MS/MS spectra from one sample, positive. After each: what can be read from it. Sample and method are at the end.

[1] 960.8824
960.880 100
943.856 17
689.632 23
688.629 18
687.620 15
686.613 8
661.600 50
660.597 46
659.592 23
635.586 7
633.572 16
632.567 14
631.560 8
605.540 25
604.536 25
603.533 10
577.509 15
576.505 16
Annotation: Precursor loses NH3 to 943.856. Ion formula probably C61H116NO6+. The selected precursor is its M+2 isotope peak. Estimated probability 0.79. tR 11.1 min.

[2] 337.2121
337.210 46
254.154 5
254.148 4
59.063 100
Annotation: Ion formula probably C18H29N2O4+. Much of the strong signal is not assigned to this ion. tR 11.4 min.

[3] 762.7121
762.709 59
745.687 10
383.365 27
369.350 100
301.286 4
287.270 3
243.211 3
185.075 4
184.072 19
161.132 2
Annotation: Main product ions: 383.365 C28H47+, 369.350 C27H45+. Tentatively the lipid CE 25:3 (C52H88O2, [M+NH4]+). Estimated probability 0.92. tR 11.5 min.

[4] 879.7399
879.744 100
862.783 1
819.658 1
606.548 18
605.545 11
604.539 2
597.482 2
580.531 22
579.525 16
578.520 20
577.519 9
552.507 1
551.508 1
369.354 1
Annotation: Ion formula C55H100NaO6+; adduct and structure open. This ion alone may not settle the call. tR 11.8 min.

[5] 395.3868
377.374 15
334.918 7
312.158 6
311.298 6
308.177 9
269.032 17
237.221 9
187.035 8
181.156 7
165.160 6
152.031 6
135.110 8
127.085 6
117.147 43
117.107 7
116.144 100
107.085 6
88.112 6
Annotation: Small ions: 116.144 C7H18N+, 88.112 C5H14N+. Formula: undetermined. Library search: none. tR 12.4 min.

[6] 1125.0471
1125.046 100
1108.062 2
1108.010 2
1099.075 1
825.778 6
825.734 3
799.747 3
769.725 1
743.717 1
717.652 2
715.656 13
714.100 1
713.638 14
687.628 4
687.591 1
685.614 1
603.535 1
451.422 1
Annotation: Fragment formulas: 715.656 C47H87O4+, 713.638 C47H85O4+, 687.628 C45H83O4+. Ion formula probably C73H138NO6+. Estimated probability 0.74. tR 12.5 min.

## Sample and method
Sample origin: Homo sapiens
This injection: treatment: BSA-oleate; material: HuH-7_Lok liver cell line cells; dose: 200 µM oleate for 24 h; strain: HuH-7_Lok; genotype: non-targeting shRNA control; medium: delipidated serum DMEM
Project: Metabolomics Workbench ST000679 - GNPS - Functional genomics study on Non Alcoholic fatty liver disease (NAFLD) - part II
